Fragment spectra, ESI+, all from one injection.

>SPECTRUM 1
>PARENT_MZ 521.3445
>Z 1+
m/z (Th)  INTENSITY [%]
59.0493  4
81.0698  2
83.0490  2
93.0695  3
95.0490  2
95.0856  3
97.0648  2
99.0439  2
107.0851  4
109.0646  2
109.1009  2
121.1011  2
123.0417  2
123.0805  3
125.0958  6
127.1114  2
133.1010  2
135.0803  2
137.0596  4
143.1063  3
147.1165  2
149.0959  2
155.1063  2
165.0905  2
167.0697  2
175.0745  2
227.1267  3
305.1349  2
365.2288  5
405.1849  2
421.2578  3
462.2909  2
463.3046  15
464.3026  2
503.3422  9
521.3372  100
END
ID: Low-mass fragments fit 143.1063 C8H15O2+, 137.0596 C8H9O2+, 125.0958 C8H13O+, 123.0805 C8H11O+, 107.0851 C8H11+, 95.0856 C7H11+, 93.0695 C7H9+, 59.0493 C3H7O+. It comes off at 281 s.

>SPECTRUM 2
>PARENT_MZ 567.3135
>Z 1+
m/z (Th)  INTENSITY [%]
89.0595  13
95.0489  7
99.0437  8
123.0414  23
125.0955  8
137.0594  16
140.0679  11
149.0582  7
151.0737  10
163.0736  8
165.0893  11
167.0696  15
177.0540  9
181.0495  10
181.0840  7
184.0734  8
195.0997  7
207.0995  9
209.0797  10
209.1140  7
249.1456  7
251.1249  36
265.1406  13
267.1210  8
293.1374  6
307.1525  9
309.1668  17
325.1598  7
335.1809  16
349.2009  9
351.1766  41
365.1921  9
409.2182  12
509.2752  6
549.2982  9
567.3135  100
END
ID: Ion formula probably C25H52KO11+. This ion alone may not settle the call. It comes off at 281 s.

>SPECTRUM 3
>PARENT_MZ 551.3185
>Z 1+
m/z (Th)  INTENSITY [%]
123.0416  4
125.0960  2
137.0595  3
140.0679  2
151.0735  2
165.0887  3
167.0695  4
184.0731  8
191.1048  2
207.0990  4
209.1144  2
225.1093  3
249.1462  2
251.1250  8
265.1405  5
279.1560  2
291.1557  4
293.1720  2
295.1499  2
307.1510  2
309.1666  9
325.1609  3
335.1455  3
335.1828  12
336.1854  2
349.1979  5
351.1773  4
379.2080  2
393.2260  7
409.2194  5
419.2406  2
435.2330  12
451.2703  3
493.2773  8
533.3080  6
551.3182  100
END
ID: Precursor loses H2O to 533.3080. Low-mass fragments fit 137.0595 C8H9O2+, 125.0960 C8H13O+. It comes off at 282 s.

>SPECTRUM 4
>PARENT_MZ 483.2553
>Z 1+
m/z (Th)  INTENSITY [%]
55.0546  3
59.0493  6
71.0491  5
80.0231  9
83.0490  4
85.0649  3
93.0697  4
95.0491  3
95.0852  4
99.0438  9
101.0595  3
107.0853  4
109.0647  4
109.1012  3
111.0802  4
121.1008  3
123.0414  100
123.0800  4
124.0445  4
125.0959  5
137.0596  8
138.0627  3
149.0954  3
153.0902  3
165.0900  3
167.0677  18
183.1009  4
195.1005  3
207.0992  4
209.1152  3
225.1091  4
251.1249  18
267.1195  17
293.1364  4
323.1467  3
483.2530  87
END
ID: Ion formula probably C23H40NaO9+. Confidence 0.59. It comes off at 282 s.

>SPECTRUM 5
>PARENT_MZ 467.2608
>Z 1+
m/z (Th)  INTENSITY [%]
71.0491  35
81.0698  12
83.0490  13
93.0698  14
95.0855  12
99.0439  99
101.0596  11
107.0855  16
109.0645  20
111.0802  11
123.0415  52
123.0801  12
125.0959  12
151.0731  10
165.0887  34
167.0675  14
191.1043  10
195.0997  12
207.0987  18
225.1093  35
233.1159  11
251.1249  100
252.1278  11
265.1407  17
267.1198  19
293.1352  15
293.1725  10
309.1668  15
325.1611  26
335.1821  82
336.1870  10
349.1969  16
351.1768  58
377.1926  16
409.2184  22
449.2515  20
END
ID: Precursor loses H2O to 449.2515. Low-mass fragments fit 125.0959 C8H13O+, 123.0801 C8H11O+, 109.0645 C7H9O+, 107.0855 C8H11+, 99.0439 C5H7O2+, 93.0698 C7H9+, 83.0490 C5H7O+, 71.0491 C4H7O+. Ranked ion formulas (unconfirmed): C23H40NaO8+ 0.23. It comes off at 283 s.

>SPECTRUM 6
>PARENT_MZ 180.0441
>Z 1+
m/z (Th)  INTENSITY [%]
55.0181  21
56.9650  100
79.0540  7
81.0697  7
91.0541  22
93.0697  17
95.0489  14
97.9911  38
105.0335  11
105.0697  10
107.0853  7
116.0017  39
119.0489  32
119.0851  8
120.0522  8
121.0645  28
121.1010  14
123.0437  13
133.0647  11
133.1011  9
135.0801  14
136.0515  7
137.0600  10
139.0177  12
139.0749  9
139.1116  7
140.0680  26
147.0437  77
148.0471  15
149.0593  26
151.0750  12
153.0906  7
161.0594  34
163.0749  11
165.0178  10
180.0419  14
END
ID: Likely calcium adduct ion: CaC6H10N3O+. This scan alone may not settle the call. Confidence 0.92. It comes off at 283 s.

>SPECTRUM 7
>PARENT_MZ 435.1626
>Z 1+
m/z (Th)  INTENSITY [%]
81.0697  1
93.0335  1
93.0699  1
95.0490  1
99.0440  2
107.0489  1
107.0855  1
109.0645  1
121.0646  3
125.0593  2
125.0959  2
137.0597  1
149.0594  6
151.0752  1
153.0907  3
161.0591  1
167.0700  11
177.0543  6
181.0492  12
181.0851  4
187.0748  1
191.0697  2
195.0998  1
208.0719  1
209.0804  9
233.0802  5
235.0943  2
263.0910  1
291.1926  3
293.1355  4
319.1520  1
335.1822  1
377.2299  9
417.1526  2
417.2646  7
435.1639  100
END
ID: Precursor loses H2O to 417.1526. Low-mass fragments fit 125.0959 C8H13O+, 125.0593 C7H9O2+, 121.0646 C8H9O+, 109.0645 C7H9O+, 107.0489 C7H7O+, 99.0440 C5H7O2+, 95.0490 C6H7O+, 93.0699 C7H9+. Ranked ion formulas (unconfirmed): C20H28NaO9+ 0.29. It comes off at 283 s.

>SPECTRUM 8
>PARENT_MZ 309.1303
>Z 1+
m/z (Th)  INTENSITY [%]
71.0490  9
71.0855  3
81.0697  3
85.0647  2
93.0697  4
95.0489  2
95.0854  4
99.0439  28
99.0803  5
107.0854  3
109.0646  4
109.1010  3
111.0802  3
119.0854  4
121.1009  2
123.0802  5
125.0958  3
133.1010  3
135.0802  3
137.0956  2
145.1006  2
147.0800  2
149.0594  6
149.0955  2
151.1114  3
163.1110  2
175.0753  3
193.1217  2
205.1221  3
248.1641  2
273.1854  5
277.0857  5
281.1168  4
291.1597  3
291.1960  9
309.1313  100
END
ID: [M+Na]+ of C14H22O6; best candidate, uncertain: C=C(C)C(=O)OCCOCCOCCOC(=O)C(=C)C. This ion alone may not settle the call. Confidence 0.62. It comes off at 283 s.

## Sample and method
Source given for the study: built environment
Instrument: Q Exactive
Extract: 50% ethanol
Surface location: door_handle_labOrOffice
Setting: office building
Method: C18 positive ESI Q Exactive Plus
Data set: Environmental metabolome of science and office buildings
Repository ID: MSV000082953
